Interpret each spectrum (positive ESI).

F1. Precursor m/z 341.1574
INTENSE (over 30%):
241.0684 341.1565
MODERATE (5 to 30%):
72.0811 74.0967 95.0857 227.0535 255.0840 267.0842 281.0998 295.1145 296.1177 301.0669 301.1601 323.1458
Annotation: Tentative composition C15H26NaO7+. Another ion of the same compound would help confirm this. Retention time: 4.0 min.
Fragment ions: 95.0857: C7H11+; 227.0535: C8H12NaO6+; 241.0684: C9H14NaO6+; 255.0840: C10H16NaO6+ loss of C5H10O; 267.0842: C11H16NaO6+ loss of C4H10O; 281.0998: C12H18NaO6+ loss of C3H8O; 295.1145: C13H20NaO6+ loss of C2H6O; 323.1458: C15H24NaO6+ loss of H2O; 341.1565: precursor

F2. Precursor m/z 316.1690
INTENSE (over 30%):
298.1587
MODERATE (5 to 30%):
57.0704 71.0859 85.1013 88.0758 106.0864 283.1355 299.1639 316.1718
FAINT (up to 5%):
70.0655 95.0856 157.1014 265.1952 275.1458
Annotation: Neutral losses: H2O to 298.1587. Tentative formulas, best first: C22H22NO+, score 0.58; C14H26N3O3S+, score 0.42. If right, neutral C22H21NO, [M+H]+. Assuming C22H22NO+: peaks explained: 298.1587 C22H20N+, 88.0758 C4H10NO+, 85.1013 C6H13+, 71.0859 C5H11+, 57.0704 C4H9+. Retention time: 3.9 min.

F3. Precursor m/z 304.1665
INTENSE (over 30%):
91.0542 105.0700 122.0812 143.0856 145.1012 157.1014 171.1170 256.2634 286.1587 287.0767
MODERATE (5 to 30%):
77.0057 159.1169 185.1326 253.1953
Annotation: Low-mass fragments fit 171.1170 C13H15+, 159.1169 C12H15+, 157.1014 C12H13+, 145.1012 C11H13+, 143.0856 C11H11+, 122.0812 C4H12NO3+, 105.0700 C8H9+, 91.0542 C7H7+. Commonly read as 91.0542 (benzyl or tropylium), though other structures fit. Retention time: 4.0 min.

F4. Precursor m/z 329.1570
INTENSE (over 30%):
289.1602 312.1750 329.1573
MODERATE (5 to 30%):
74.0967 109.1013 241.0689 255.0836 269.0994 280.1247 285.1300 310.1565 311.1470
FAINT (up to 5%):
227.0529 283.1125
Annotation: Neutral losses: H2O to 311.1470. Low-mass fragments fit 109.1013 C8H13+, 74.0967 C4H12N+. Retention time: 3.9 min.

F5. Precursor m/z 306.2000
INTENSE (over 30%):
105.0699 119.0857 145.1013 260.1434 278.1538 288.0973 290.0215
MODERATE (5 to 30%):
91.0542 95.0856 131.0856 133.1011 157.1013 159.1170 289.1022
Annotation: Low-mass fragments fit 159.1170 C12H15+, 157.1013 C12H13+, 145.1013 C11H13+, 133.1011 C10H13+, 131.0856 C10H11+, 119.0857 C9H11+, 105.0699 C8H9+, 95.0856 C7H11+, 91.0542 C7H7+. Commonly read as 91.0542 (benzyl or tropylium), though other structures fit. Retention time: 4.1 min.

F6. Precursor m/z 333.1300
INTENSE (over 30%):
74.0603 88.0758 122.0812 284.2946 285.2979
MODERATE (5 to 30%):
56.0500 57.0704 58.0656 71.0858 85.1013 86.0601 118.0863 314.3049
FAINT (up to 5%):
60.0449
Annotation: Low-mass fragments fit 122.0812 C4H12NO3+, 118.0863 C5H12NO2+, 88.0758 C4H10NO+, 86.0601 C4H8NO+, 85.1013 C6H13+, 74.0603 C3H8NO+, 71.0858 C5H11+, 58.0656 C3H8N+, 57.0704 C4H9+, 56.0500 C3H6N+. Retention time: 4.2 min.

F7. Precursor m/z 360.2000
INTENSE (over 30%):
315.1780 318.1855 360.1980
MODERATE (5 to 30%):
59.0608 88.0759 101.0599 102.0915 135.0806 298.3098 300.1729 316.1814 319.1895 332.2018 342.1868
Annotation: Neutral losses: CH3NO to 315.1780. Low-mass fragments fit 135.0806 C9H11O+, 102.0915 C5H12NO+, 101.0599 C5H9O2+, 88.0759 C4H10NO+, 59.0608 C2H7N2+. Retention time: 4.0 min.

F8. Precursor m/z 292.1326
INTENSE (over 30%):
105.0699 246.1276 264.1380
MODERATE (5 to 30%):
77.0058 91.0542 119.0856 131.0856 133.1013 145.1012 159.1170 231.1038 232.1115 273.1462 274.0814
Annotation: Neutral losses: CO to 264.1380, CH2O2 to 246.1276, C2H4O2 to 232.1115. Tentative formulas, best first: C19H18NO2+, score 0.67; C11H22N3O4S+, score 0.24. If right, neutral C19H17NO2, [M+H]+. Assuming C19H18NO2+: fragments: 264.1380 C18H18NO+, 246.1276 C18H16N+, 232.1115 C17H14N+, 145.1012 C11H13+, 133.1013 C10H13+, 131.0856 C10H11+, 119.0856 C9H11+, 105.0699 C8H9+, 91.0542 C7H7+. Retention time: 3.9 min.

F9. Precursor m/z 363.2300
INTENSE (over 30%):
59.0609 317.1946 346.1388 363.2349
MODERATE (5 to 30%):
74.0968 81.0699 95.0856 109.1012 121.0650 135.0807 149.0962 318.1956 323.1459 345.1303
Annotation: Low-mass fragments fit 149.0962 C10H13O+, 135.0807 C9H11O+, 121.0650 C8H9O+, 109.1012 C8H13+, 95.0856 C7H11+, 81.0699 C6H9+, 74.0968 C4H12N+, 59.0609 C2H7N2+. Retention time: 4.2 min.

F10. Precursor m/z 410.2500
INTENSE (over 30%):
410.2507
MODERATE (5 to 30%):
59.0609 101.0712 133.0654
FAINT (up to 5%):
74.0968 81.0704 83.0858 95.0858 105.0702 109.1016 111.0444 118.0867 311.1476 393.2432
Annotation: Low-mass fragments fit 118.0867 C5H12NO2+, 111.0444 C6H7O2+, 109.1016 C8H13+, 105.0702 C8H9+, 101.0712 C4H9N2O+, 95.0858 C7H11+, 83.0858 C6H11+, 81.0704 C6H9+, 74.0968 C4H12N+, 59.0609 C2H7N2+. Retention time: 4.1 min.

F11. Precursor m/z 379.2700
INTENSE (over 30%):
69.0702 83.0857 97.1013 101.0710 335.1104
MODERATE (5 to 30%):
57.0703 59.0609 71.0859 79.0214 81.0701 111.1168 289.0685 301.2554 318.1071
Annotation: Low-mass fragments fit 111.1168 C8H15+, 101.0710 C4H9N2O+, 97.1013 C7H13+, 83.0857 C6H11+, 81.0701 C6H9+, 71.0859 C5H11+, 69.0702 C5H9+, 59.0609 C2H7N2+, 57.0703 C4H9+. Retention time: 3.9 min.

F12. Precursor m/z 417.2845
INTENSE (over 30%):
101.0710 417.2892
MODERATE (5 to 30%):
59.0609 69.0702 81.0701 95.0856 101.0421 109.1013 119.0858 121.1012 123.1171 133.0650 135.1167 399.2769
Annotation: Low-mass fragments fit 135.1167 C10H15+, 123.1171 C9H15+, 121.1012 C9H13+, 119.0858 C9H11+, 109.1013 C8H13+, 101.0710 C4H9N2O+, 95.0856 C7H11+, 81.0701 C6H9+, 69.0702 C5H9+, 59.0609 C2H7N2+. Tentative formulas, best first: C23H37N4O3+, score 0.37. Retention time: 4.2 min.

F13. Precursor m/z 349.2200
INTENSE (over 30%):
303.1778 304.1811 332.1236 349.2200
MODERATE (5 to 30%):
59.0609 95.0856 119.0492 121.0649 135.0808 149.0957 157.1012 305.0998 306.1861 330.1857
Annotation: Neutral losses: C2H6O to 303.1778. Low-mass fragments fit 157.1012 C12H13+, 135.0808 C9H11O+, 121.0649 C8H9O+, 95.0856 C7H11+, 59.0609 C2H7N2+. Retention time: 4.0 min.

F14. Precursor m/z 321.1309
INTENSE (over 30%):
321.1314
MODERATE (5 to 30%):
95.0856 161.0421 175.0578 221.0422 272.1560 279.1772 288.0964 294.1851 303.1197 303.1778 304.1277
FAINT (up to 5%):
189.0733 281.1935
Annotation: Tentative composition C15H22NaO6+. Retention time: 4.1 min.
Fragment ions: 95.0856: C7H11+; 161.0421: C4H10NaO5+; 175.0578: C5H12NaO5+; 189.0733: C6H14NaO5+; 221.0422: C9H10NaO5+; 303.1197: C15H20NaO5+ loss of H2O; 304.1277: C15H21NaO5+•; 321.1314: precursor

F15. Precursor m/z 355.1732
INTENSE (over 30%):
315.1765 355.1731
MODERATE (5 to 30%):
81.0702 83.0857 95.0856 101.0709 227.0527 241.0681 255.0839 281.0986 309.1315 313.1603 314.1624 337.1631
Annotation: Neutral losses: H2O to 337.1631, C2H6O to 309.1315. Low-mass fragments fit 101.0709 C4H9N2O+, 95.0856 C7H11+, 83.0857 C6H11+, 81.0702 C6H9+. Retention time: 4.1 min.

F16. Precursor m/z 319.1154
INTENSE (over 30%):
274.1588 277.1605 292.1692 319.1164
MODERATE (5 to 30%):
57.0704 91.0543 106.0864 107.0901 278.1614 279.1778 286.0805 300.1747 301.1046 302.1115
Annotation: Tentative composition C15H20NaO6+. Retention time: 4.0 min.

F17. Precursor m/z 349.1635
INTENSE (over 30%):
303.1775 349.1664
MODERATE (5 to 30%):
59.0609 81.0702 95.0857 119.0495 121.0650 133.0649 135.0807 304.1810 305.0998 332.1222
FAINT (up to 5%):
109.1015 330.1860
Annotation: Low-mass fragments fit 135.0807 C9H11O+, 121.0650 C8H9O+, 109.1015 C8H13+, 95.0857 C7H11+, 81.0702 C6H9+, 59.0609 C2H7N2+. Retention time: 4.0 min.

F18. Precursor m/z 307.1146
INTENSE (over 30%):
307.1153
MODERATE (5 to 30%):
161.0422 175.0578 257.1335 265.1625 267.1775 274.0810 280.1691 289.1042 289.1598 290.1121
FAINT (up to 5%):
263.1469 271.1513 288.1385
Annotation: Neutral losses: H2O to 289.1042. Retention time: 3.9 min.

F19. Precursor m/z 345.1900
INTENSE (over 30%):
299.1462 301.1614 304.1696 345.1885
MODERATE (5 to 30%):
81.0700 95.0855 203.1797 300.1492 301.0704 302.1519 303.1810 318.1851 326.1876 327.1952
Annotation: Low-mass fragments fit 95.0855 C7H11+, 81.0700 C6H9+. Retention time: 3.9 min.

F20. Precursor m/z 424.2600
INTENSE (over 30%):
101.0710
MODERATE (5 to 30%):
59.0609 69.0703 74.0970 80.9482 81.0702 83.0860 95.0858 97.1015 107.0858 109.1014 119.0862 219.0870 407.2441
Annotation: Tentative formulas, best first: C25H34N3O3+, score 0.57. If right, neutral C25H33N3O3, [M+H]+. Assuming C25H34N3O3+: assigned ions: 119.0862 C9H11+, 109.1014 C8H13+, 107.0858 C8H11+, 101.0710 C4H9N2O+, 97.1015 C7H13+, 95.0858 C7H11+, 83.0860 C6H11+, 81.0702 C6H9+, 74.0970 C4H12N+, 69.0703 C5H9+, 59.0609 C2H7N2+. Retention time: 4.2 min.

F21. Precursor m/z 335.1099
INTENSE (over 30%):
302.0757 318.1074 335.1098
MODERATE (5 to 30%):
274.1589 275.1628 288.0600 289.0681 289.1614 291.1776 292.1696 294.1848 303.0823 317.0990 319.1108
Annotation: Neutral losses: H2O to 317.0990, C2H6O to 289.0681. Tentative formulas, best first: C15H20NaO7+, score 0.44; C21H19O2S+, score 0.24. Retention time: 4.0 min.

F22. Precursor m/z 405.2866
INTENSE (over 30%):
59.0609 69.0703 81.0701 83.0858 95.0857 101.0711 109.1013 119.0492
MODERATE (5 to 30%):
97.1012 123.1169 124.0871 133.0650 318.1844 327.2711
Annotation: Low-mass fragments fit 124.0871 C6H10N3+, 123.1169 C9H15+, 109.1013 C8H13+, 101.0711 C4H9N2O+, 97.1012 C7H13+, 95.0857 C7H11+, 83.0858 C6H11+, 81.0701 C6H9+, 69.0703 C5H9+, 59.0609 C2H7N2+. Tentative formulas, best first: C22H37N4O3+, score 0.22. Retention time: 4.2 min.

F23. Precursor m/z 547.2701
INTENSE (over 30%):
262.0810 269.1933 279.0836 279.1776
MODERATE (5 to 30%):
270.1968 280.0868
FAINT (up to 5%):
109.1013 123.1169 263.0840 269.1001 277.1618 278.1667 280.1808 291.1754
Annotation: Tentative composition C32H44NaO2S2+. Another ion of the same compound would help confirm this. Retention time: 4.0 min.
Fragment ions: 262.0810: C18H14S+•; 269.1933: C16H29OS+; 279.0836: C18H15OS+; 279.1776: C17H27OS+

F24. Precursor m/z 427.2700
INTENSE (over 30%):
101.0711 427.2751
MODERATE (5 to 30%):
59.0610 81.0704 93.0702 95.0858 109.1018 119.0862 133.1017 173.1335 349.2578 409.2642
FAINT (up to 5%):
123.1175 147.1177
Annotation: Low-mass fragments fit 133.1017 C10H13+, 123.1175 C9H15+, 119.0862 C9H11+, 109.1018 C8H13+, 101.0711 C4H9N2O+, 95.0858 C7H11+, 93.0702 C7H9+, 81.0704 C6H9+, 59.0610 C2H7N2+. Retention time: 4.1 min.

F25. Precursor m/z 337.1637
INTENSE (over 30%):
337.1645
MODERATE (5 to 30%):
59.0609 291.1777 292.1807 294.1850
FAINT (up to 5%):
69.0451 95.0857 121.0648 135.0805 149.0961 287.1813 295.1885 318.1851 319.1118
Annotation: Tentative composition C18H25O6+. The call may need more than this one scan. Retention time: 4.0 min.

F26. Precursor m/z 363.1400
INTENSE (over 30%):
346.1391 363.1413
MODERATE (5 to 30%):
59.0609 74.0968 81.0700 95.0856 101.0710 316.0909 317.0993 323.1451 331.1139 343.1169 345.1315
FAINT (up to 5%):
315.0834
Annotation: Neutral losses: CH4O to 331.1139, C2H6O to 317.0993. Low-mass fragments fit 101.0710 C4H9N2O+, 95.0856 C7H11+, 81.0700 C6H9+, 74.0968 C4H12N+, 59.0609 C2H7N2+. Retention time: 3.9 min.

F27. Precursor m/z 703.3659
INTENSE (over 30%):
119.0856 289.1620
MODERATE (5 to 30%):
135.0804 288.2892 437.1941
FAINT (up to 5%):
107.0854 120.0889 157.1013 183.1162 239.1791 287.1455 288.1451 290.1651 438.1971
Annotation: Low-mass fragments fit 135.0804 C9H11O+, 119.0856 C9H11+. Retention time: 3.9 min.

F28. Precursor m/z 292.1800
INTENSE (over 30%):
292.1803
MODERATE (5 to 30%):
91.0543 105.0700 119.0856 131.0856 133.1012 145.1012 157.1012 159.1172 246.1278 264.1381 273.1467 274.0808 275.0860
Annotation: Low-mass fragments fit 159.1172 C12H15+, 157.1012 C12H13+, 145.1012 C11H13+, 133.1012 C10H13+, 131.0856 C10H11+, 119.0856 C9H11+, 105.0700 C8H9+, 91.0543 C7H7+. Commonly read as 91.0543 (benzyl or tropylium), though other structures fit. Retention time: 3.9 min.

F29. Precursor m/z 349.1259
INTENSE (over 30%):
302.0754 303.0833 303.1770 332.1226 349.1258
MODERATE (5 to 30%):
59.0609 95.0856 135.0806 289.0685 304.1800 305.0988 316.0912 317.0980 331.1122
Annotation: Tentative composition C16H22NaO7+. Another ion of the same compound would help confirm this. Retention time: 4.1 min.
Fragment ions: 95.0856: C7H11+; 135.0806: C9H11O+; 289.0685: C13H14NaO6+ loss of C3H8O; 303.0833: C14H16NaO6+ loss of C2H6O; 305.0988: C14H18NaO6+ loss of C2H4O; 332.1226: C16H21NaO6+•; 349.1258: precursor

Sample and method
Source given for the study: environmental samples
MS platform: Q Exactive
Preparation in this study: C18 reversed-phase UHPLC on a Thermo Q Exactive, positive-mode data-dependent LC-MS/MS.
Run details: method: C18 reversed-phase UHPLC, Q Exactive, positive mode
Dataset: EMP 500 Metabolomics
MassIVE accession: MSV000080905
